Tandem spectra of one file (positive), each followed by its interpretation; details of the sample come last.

spec = Spectrum(id="S1", precMz=444.2237, msms=[(120.0816,4),(145.1003,4),(151.0758,100,"C9H11O2+"),(152.0798,12),(170.0627,4),(191.1097,5),(247.1324,12,"C15H19O3+ (C6H15NO6 lost)"),(265.1455,4),(269.1811,4),(417.1834,5)])
Assignment: Ion formula probably C21H34NO9+. Confidence 0.64. Observed at 3.7 min.

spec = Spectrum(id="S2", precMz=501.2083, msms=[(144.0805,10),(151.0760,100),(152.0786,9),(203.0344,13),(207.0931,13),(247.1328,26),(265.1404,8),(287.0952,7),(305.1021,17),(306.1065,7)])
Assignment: Reads as metal adduct ion. Confidence 0.56. Observed at 3.7 min.

spec = Spectrum(id="S3", precMz=365.1936, msms=[(84.0812,41,"C5H10N+"),(95.0847,13),(123.0805,100,"C8H11O+"),(130.0862,43,"C6H12NO2+"),(147.1124,21,"C6H15N2O2+"),(171.0844,59,"C9H15OS+ (C7H18N2O2S lost)"),(219.0871,39,"C10H19OS2+ (C6H14N2O2 lost)"),(254.1579,30,"C14H24NOS+ (C2H9NO2S lost)"),(317.1914,24,"C15H29N2O3S+ (CH4S lost)"),(365.1929,19,"C16H33N2O3S2+ precursor")])
Assignment: Likely formula C16H32N2O3S2 ([M+H]+, ion C16H33N2O3S2+). Class: Carboxylic acids and derivatives. Confidence 0.77. Observed at 3.7 min.
Ranked candidates for C16H32N2O3S2 [M+H]+: CSCCC(CCCCC(=O)NCCCCC(N)C(=O)O)SC (in silico), p=18% | not listed, p=82%

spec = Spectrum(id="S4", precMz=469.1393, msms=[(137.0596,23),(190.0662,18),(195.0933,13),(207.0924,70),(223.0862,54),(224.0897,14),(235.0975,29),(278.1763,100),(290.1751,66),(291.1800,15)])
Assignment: Tentative formulas, best first: C19H25N4O8S+, score 0.12. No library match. Observed at 3.7 min.

spec = Spectrum(id="S5", precMz=497.2381, msms=[(117.0697,10,"C9H9+"),(159.1182,12),(199.1492,26,"C15H19+"),(227.1436,20,"C16H19O+"),(239.1799,41,"C18H23+"),(245.1539,10,"C16H21O2+"),(257.1898,100,"C18H25O+"),(258.1931,20),(285.1867,42,"C19H25O2+"),(303.1953,36,"C19H27O3+ (C6H10O7 lost)")])
Assignment: Likely formula C25H36O10 ([M+H]+, ion C25H37O10+). Confidence 0.87. Observed at 3.8 min.

spec = Spectrum(id="S6", precMz=408.0849, msms=[(258.0321,29,"C14H9ClNO2+ (C5H10O5 lost)"),(260.0290,8),(286.0269,100,"C15H9ClNO3+ (C4H10O4 lost)"),(287.0300,16),(288.0244,35),(289.0270,6),(304.0380,30,"C15H11ClNO4+ (C4H8O3 lost)"),(305.0410,7),(306.0350,10),(362.0437,4,"C17H13ClNO6+ (C2H6O lost)")])
Assignment: [M+H]+ of C19H18ClNO7; best candidate, uncertain: CCOC(=O)c1c(COCC(=O)O)nc(C)c(C(=O)O)c1-c1ccccc1Cl. Class: Benzene and substituted derivatives. Confidence 0.50. Observed at 3.8 min.
Ranked candidates for C19H18ClNO7 [M+H]+: CCOC(=O)c1c(COCC(=O)O)nc(C)c(C(=O)O)c1-c1ccccc1Cl, p=50% | not listed, p=50%

spec = Spectrum(id="S7", precMz=476.1906, msms=[(143.0878,5),(169.0641,5),(247.1706,6,"C16H23O2+"),(265.1891,5),(294.0964,5),(300.1122,5),(300.1579,100,"C16H23NNaO3+ (C6H8O6 lost)"),(301.1577,20),(354.1212,25),(476.1846,16,"C22H31NNaO9+ precursor")])
Assignment: Ion formula probably C22H31NNaO9+. Confidence 0.59. Observed at 3.8 min.

spec = Spectrum(id="S8", precMz=330.2280, msms=[(67.0551,7,"C5H7+"),(81.0697,3),(85.0285,6,"C4H5O2+"),(109.1013,100,"C8H13+"),(110.1045,9),(127.1120,25,"C8H15O+"),(128.1150,5),(144.1013,10,"C7H14NO2+ (C10H18O3 lost)"),(271.1560,4),(330.2288,36,"C17H32NO5+ precursor")])
Assignment: Likely formula C17H31NO5 ([M+H]+, ion C17H32NO5+). Confidence 0.88. Observed at 3.8 min.

spec = Spectrum(id="S9", precMz=311.0813, msms=[(85.0286,33,"C4H5O2+"),(92.0493,29,"C6H6N+"),(108.0443,44,"C6H6NO+"),(154.0619,12,"C6H8N3O2+ (C6H7NO2S lost)"),(156.0113,31,"C6H6NO2S+ (C6H9N3O2 lost)"),(156.0770,100,"C6H10N3O2+ (C6H5NO2S lost)"),(157.0810,9),(167.1065,17,"C10H15O2+ (C2N4O2S lost)"),(245.1021,12),(311.0819,18,"C12H15N4O4S+ precursor")])
Assignment: [M+H]+ of C12H14N4O4S; best candidate, uncertain: Sulfadimethoxine, COc1cc(NS(=O)(=O)c2ccc(N)cc2)nc(OC)n1. Class: Benzene and substituted derivatives. Confidence 0.58. Observed at 3.8 min.
Ranked candidates for C12H14N4O4S [M+H]+: Sulfadimethoxine, COc1cc(NS(=O)(=O)c2ccc(N)cc2)nc(OC)n1, p=58% | sulphamoprine, COc1cc(OC)nc(NS(=O)(=O)c2ccc(N)cc2)n1, p=15% | Sulfadoxine, COc1ncnc(NS(=O)(=O)c2ccc(N)cc2)c1OC, p=10% | not listed, p=17%

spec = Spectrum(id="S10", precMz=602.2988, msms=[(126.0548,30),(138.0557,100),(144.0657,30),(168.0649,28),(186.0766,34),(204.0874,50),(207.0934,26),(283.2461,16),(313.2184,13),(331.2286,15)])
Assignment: By mass alone: 144.0657 C6H10NO3+, 138.0557 C7H8NO2+. No confident formula. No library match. Observed at 3.9 min.

spec = Spectrum(id="S11", precMz=505.2077, msms=[(141.0193,16,"C6H5O4+"),(147.0438,25,"C9H7O2+"),(213.0915,11,"C14H13O2+"),(253.1977,10),(293.1545,25,"C20H21O2+"),(311.1644,14,"C20H23O3+ (C6H10O7 lost)"),(313.2129,8),(329.1754,100,"C20H25O4+ (C6H8O6 lost)"),(330.1802,21),(331.2283,13)])
Assignment: Likely formula C26H32O10 ([M+H]+, ion C26H33O10+). Confidence 0.89. Observed at 3.9 min.

spec = Spectrum(id="S12", precMz=543.2803, msms=[(141.0189,25,"C6H5O4+"),(253.1954,28,"C19H25+"),(271.2060,30,"C19H27O+"),(299.2022,15,"C20H27O2+"),(311.2035,35),(329.2121,100,"C21H29O3+"),(330.2167,15),(331.2268,32,"C21H31O3+"),(347.2231,100,"C21H31O4+ (C6H12O7 lost)"),(348.2272,23)])
Assignment: Likely formula C27H42O11 ([M+H]+, ion C27H43O11+). Confidence 0.73. Observed at 4.0 min.
Ranked candidates for C27H42O11 [M+H]+: Cortolone-3-glucuronide, CC12CC(OC3OC(C(=O)O)C(O)C(O)C3O)CCC1CCC1C2C(=O)CC2(C)C1CCC2(O)C(O)CO, p=27% | CC12CCC(O)CC1CCC1C2C(O)CC2(C)C1CCC2(O)C(=O)COC1OC(C(=O)O)C(O)C(O)C1O, p=10% | CC12CCC(OC3OC(C(=O)O)C(O)C(O)C3O)CC1CCC1C2C(=O)CC2(C)C1CCC2(O)C(O)CO, p=9% | CC12CCC(O)CC1CCC1C2C(=O)CC2(C)C1CCC2(OC(=O)C(O)C(O)C(O)C(O)CO)C(=O)CO, p=5% | not listed, p=49%

spec = Spectrum(id="S13", precMz=435.2227, msms=[(99.0811,25,"C6H11O+"),(113.0966,43,"C7H13O+"),(139.1118,78,"C9H15O+"),(141.0179,54,"C6H5O4+"),(163.1479,33,"C12H19+"),(181.0876,20),(205.1594,56,"C14H21O+"),(207.0919,94),(223.1703,100,"C14H23O2+"),(224.1735,22)])
Assignment: Ion formula probably C20H35O10+. Another ion of the same compound would help confirm this. Confidence 0.74. Observed at 4.0 min.

spec = Spectrum(id="S14", precMz=457.2052, msms=[(180.0824,9),(207.0924,21),(208.0948,5),(223.0890,11),(235.0988,5),(279.1555,6),(281.1737,100,"C14H26NaO4+ (C6H8O6 lost)"),(282.1764,19),(299.1654,3),(457.2075,15,"C20H34NaO10+ precursor")])
Assignment: Ion formula probably C20H34NaO10+. Confidence 0.73. Observed at 4.0 min.

spec = Spectrum(id="S15", precMz=560.3071, msms=[(141.0182,20,"C6H5O4+"),(253.1948,26,"C19H25+"),(283.2083,41),(295.2054,66,"C21H27O+"),(296.2101,15),(301.2176,38,"C20H29O2+"),(313.2169,100),(314.2222,26),(331.2280,65,"C21H31O3+"),(332.2319,17)])
Assignment: Likely formula C27H42O11 ([M+NH4]+, ion C27H46NO11+). Class: Steroids and steroid derivatives. Confidence 0.90. Observed at 4.0 min.
Ranked candidates for C27H42O11 [M+NH4]+: CC12CCC(OC3OC(C(=O)O)C(O)C(O)C3O)CC1CCC1C2C(O)CC2(C)C1CCC2(O)C(=O)CO, p=12% | Cortolone-3-glucuronide, CC12CC(OC3OC(C(=O)O)C(O)C(O)C3O)CCC1CCC1C2C(=O)CC2(C)C1CCC2(O)C(O)CO, p=9% | not listed, p=79%

spec = Spectrum(id="S16", precMz=525.2701, msms=[(253.1934,25),(277.1942,20),(283.2054,39,"C20H27O+"),(295.2054,57,"C21H27O+"),(301.2169,100,"C20H29O2+"),(313.2166,73,"C21H29O2+"),(314.2198,20),(319.2274,28,"C20H31O3+"),(331.2286,41,"C21H31O3+ (C6H10O7 lost)"),(332.2303,20)])
Assignment: Likely formula C27H40O10 ([M+H]+, ion C27H41O10+). Class: Steroids and steroid derivatives. Confidence 0.79. Observed at 4.0 min.
Ranked candidates for C27H40O10 [M+H]+: CC12CC(=O)C3C(CCC4CC(O)CCC43C)C1CCC2C(=O)COC1OC(C(=O)O)C(O)C(O)C1O, p=8% | CC12CC(=O)C3C(CCC4CC(OC5OC(C(=O)O)C(O)C(O)C5O)CCC43C)C1CCC2C(=O)CO, p=7% | CC12CCC(=O)CC1CCC1C2CCC2(C)C1CCC2(O)C(=O)COC1OC(C(=O)O)C(O)C(O)C1O (in silico), p=3% | not listed, p=82%

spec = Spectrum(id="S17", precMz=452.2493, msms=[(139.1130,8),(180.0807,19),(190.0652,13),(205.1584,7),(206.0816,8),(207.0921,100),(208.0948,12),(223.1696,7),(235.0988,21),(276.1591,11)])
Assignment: Composition C20H38NO10+; not identified further. This scan alone may not settle the call. Much of the strong signal is not assigned to this ion. Observed at 4.0 min.

spec = Spectrum(id="S18", precMz=541.2645, msms=[(149.1326,13,"C11H17+"),(243.1734,11),(269.1906,15,"C19H25O+"),(271.2038,12),(299.2003,17,"C20H27O2+"),(311.2008,29,"C21H27O2+"),(329.2112,100,"C21H29O3+"),(330.2153,25),(347.2221,87,"C21H31O4+ (C6H10O7 lost)"),(348.2262,22)])
Assignment: [M+H]+ of C27H40O11; a weak lead is CC12CCC(OC3OC(C(=O)O)C(O)C(O)C3O)CC1CCC1C2C(=O)CC2(C)C1CCC2(O)C(=O)CO or something close to it. Class: Steroids and steroid derivatives. Confidence 0.52. Observed at 4.1 min.
Ranked candidates for C27H40O11 [M+H]+: CC12CCC(OC3OC(C(=O)O)C(O)C(O)C3O)CC1CCC1C2C(=O)CC2(C)C1CCC2(O)C(=O)CO, p=33% | CC12CCC(O)CC1CCC1C2C(=O)CC2(C)C1CCC2(O)C(=O)COC1OC(C(=O)O)C(O)C(O)C1O, p=23% | not listed, p=44%

spec = Spectrum(id="S19", precMz=439.1635, msms=[(180.0814,11,"C13H10N+"),(190.0654,3),(192.0806,11,"C14H10N+"),(205.0760,3),(206.0840,8),(207.0923,100,"C14H11N2+"),(208.0954,16),(235.0986,10,"C14H11N4+"),(258.1031,4,"C17H12N3+ (C5H12ClN3O2 lost)"),(335.1059,4)])
Assignment: [M+H]+ of C22H23ClN6O2; a weak lead is CC(O)CCc1nc(Cl)c(CO)n1Cc1ccc(-c2ccccc2-c2nn[nH]n2)cc1 or something close to it. Confidence 0.52. Observed at 4.1 min.
Ranked candidates for C22H23ClN6O2 [M+H]+: CC(O)CCc1nc(Cl)c(CO)n1Cc1ccc(-c2ccccc2-c2nn[nH]n2)cc1, p=41% | CCCC(O)c1nc(Cl)c(CO)n1Cc1ccc(-c2ccccc2-c2nn[nH]n2)cc1, p=6% | not listed, p=53%

spec = Spectrum(id="S20", precMz=472.2180, msms=[(165.0913,100,"C10H13O2+"),(166.0943,9),(196.0759,9,"C13H10NO+"),(207.0931,14),(222.0790,9),(223.0868,47),(224.0900,14),(251.0927,18,"C13H15O5+"),(261.1542,7),(374.1166,14)])
Assignment: Likely alpha-CEHC glucuronide, Cc1c(C)c2c(c(C)c1OC1OC(C(=O)O)C(O)C(O)C1O)CCC(C)(CCC(=O)O)O2 or a close isomer (C22H30O10, [M+NH4]+). Class: Organooxygen compounds. This scan alone may not settle the call. Confidence 0.77. Observed at 4.1 min.
Ranked candidates for C22H30O10 [M+NH4]+: alpha-CEHC glucuronide, Cc1c(C)c2c(c(C)c1OC1OC(C(=O)O)C(O)C(O)C1O)CCC(C)(CCC(=O)O)O2, p=29% | not listed, p=71%

spec = Spectrum(id="S21", precMz=318.2105, msms=[(81.0700,49,"C6H9+"),(93.0702,68,"C7H9+"),(95.0858,100,"C7H11+"),(107.0864,81,"C8H11+"),(109.1011,45,"C8H13+"),(121.1018,58,"C9H13+ (C7H19NO3S lost)"),(145.1012,59,"C11H13+ (C5H19NO3S lost)"),(163.1482,100,"C12H19+ (C4H13NO3S lost)"),(187.1480,52,"C14H19+ (C2H13NO3S lost)"),(205.1587,48,"C14H21O+ (C2H11NO2S lost)")])
Assignment: Ion formula probably C16H32NO3S+. Confidence 0.50. Observed at 4.1 min.

spec = Spectrum(id="S22", precMz=306.1375, msms=[(85.0288,4,"C4H5O2+"),(97.1000,3),(107.0873,3),(120.0815,8,"C8H10N+ (C5H14O5S lost)"),(121.0873,4),(125.0957,11,"C8H13O+ (C5H11NO4S lost)"),(162.0910,6,"C10H12NO+ (C3H12O4S lost)"),(180.1023,100,"C10H14NO2+ (C3H10O3S lost)"),(181.1044,11),(200.1095,5)])
Assignment: Likely formula C13H23NO5S ([M+H]+, ion C13H24NO5S+). This scan alone may not settle the call. Confidence 0.82. Observed at 4.1 min.

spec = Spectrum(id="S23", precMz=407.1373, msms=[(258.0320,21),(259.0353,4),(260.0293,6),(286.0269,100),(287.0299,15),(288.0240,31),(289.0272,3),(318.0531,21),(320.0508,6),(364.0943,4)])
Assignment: [M+H]+ of C20H23ClN2O5: Amlodipine metabolite M9, CCOC(=O)c1c(COCCN)nc(C)c(C(=O)OC)c1-c1ccccc1Cl. Much of the strong signal is not assigned to this ion. Observed at 4.2 min.

spec = Spectrum(id="S24", precMz=336.2176, msms=[(85.0288,100,"C4H5O2+"),(91.0546,11,"C7H7+"),(105.0699,18,"C8H9+"),(119.0861,11,"C9H11+"),(144.1029,14,"C7H14NO2+ (C12H16O2 lost)"),(147.1174,42,"C11H15+ (C8H15NO4 lost)"),(157.0504,9,"C7H9O4+ (C12H21N lost)"),(175.1117,8,"C12H15O+ (C7H15NO3 lost)"),(277.1452,15,"C16H21O4+ (C3H9N lost)"),(336.2172,26,"C19H30NO4+ precursor")])
Assignment: A weak lead: CAR 12:4, C19H29NO4, [M+H]+. Confidence 0.63. Observed at 4.2 min.

spec = Spectrum(id="S25", precMz=476.1922, msms=[(112.0756,44,"C6H10NO+"),(169.0649,43,"C12H9O+"),(175.0387,17,"C10H7O3+"),(187.0758,27,"C12H11O2+"),(197.0616,16),(215.0708,100,"C13H11O3+"),(216.0733,19),(300.1603,76,"C18H22NO3+ (C6H8O6 lost)"),(301.1644,18),(302.1754,44,"C18H24NO3+ (C6H6O6 lost)")])
Assignment: Ion formula probably C24H30NO9+. Confidence 0.59. Observed at 4.2 min.

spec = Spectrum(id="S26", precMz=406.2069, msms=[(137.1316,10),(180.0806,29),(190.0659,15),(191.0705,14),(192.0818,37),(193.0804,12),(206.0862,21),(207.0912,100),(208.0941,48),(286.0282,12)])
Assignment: Ion formula probably C18H32NO9+. This scan alone may not settle the call. Observed at 4.3 min.

spec = Spectrum(id="S27", precMz=403.1437, msms=[(178.0791,14),(180.0809,28,"C13H10N+"),(190.0678,24),(192.0798,28),(205.0753,15),(206.0846,10,"C14H10N2+•"),(207.0928,100,"C14H11N2+ (C8H9ClN4 lost)"),(208.0963,16),(241.0744,10),(258.1010,17)])
Assignment: [M+H-H2O]+ of C22H21ClN6O; a weak lead is Losartan Carboxaldehyde, CCCCc1nc(Cl)c(C=O)n1Cc1ccc(-c2ccccc2-c2nn[nH]n2)cc1 or something close to it. Another ion of the same compound would help confirm this. Confidence 0.55. Observed at 4.3 min.

spec = Spectrum(id="S28", precMz=466.3163, msms=[(133.1022,16,"C10H13+"),(159.1166,16,"C12H15+"),(161.0972,22,"C11H13O+"),(271.2069,100,"C19H27O+ (C7H17NO5 lost)"),(272.2102,24),(289.1405,22),(289.2166,85,"C19H29O2+ (C7H15NO4 lost)"),(290.2196,19),(337.2526,19,"C24H33O+ (C2H11NO5 lost)"),(406.1776,19)])
Assignment: Ion formula probably C26H44NO6+. Confidence 0.76. Observed at 4.4 min.

spec = Spectrum(id="S29", precMz=391.1891, msms=[(153.0691,9),(178.0786,16,"C14H10+•"),(180.0807,32,"C13H10N+"),(190.0657,29,"C14H8N+"),(191.0718,9),(192.0678,13,"C13H8N2+•"),(206.0830,16),(207.0919,100,"C14H11N2+ (C7H12N4O2 lost)"),(208.0958,15),(235.0981,29,"C14H11N4+ (C7H12N2O2 lost)")])
Assignment: Ion formula probably C21H23N6O2+. Confidence 0.79. Observed at 4.4 min.

spec = Spectrum(id="S30", precMz=439.1644, msms=[(169.0510,7,"C9H5N4+"),(180.0812,12,"C13H10N+"),(192.0786,12,"C8H15ClNO2+"),(197.1905,15),(206.0845,13,"C14H10N2+•"),(207.0911,100,"C14H11N2+"),(208.0961,13),(225.1875,7),(235.0981,14,"C14H11N4+"),(339.1609,9,"C22H19N4+ (H5ClN2O2 lost)")])
Assignment: [M+H]+ of C22H23ClN6O2; a weak lead is CCCCc1nc(Cl)c(C(O)O)n1Cc1ccc(-c2ccccc2-c2nn[nH]n2)cc1 or something close to it. Class: Azoles. Confidence 0.50. Observed at 4.4 min.
Ranked candidates for C22H23ClN6O2 [M+H]+: CCCC(O)c1nc(Cl)c(CO)n1Cc1ccc(-c2ccccc2-c2nn[nH]n2)cc1, p=6% | CCCCc1nc(Cl)c(C(O)O)n1Cc1ccc(-c2ccccc2-c2nn[nH]n2)cc1, p=5% | not listed, p=89%

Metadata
Organism or sample type: Homo sapiens
Acquired on: maXis
Sample metadata: material: urine; treatment: storage in fridge for 24 hours
Data set: Urine Storage Study 5.16.22
